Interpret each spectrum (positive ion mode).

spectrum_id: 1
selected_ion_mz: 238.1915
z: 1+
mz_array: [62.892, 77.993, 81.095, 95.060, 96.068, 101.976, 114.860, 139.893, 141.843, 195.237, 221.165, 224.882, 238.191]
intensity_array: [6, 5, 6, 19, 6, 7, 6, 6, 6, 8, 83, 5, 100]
annotation: [null, null, null, "C5H7N2+", null, null, null, null, null, null, "C13H21N2O+ loss of NH3", null, "C13H24N3O+ (precursor)"]
Interpretation: C13H24N3O+; most likely C13H23N3O as [M+H]+. No structure assigned. (p = 0.79). Retention 5.7 min.

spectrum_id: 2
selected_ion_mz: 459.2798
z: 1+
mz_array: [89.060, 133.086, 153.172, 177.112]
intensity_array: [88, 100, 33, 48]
annotation: ["C4H9O2+", "C6H13O3+", null, "C8H17O4+"]
Interpretation: [M+H]+ of C20H42O11; best candidate, uncertain: decaethylene glycol, OCCOCCOCCOCCOCCOCCOCCOCCOCCOCCO. Class: Organooxygen compounds. (p = 0.68). Retention 5.7 min.
Ranked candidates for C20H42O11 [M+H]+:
- decaethylene glycol, OCCOCCOCCOCCOCCOCCOCCOCCOCCOCCO: 0.68
- not listed: 0.32

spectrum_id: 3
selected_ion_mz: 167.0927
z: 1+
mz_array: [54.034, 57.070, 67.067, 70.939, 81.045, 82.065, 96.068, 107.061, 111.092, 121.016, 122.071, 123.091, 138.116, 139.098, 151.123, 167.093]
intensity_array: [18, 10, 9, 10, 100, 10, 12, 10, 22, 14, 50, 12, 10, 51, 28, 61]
annotation: ["C3H4N+", "C4H9+", null, null, "C4H5N2+ loss of C3H6N2O", "C5H8N+ loss of C2H3N3O", null, "C6H7N2+ loss of CH4N2O", "C6H11N2+ loss of CN2O", null, "C6H8N3+ loss of CH3NO", null, null, "C6H11N4+ loss of CO", null, "C7H11N4O+ (precursor)"]
Interpretation: [M+H]+ of C7H10N4O; best candidate, uncertain: 4-amino-5-formamidomethyl-2-methylpyrimidine, Cc1ncc(CNC=O)c(N)n1. (p = 0.61). Retention 5.8 min.
Ranked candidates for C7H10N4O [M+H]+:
- 4-amino-5-formamidomethyl-2-methylpyrimidine, Cc1ncc(CNC=O)c(N)n1: 0.61
- not listed: 0.39

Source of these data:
Mass spectrometer: Orbitrap Fusion Lumos
Sample metadata: method: C18 reverse phase, positive ESI, Orbitrap Fusion Lumos; run type: blank
Data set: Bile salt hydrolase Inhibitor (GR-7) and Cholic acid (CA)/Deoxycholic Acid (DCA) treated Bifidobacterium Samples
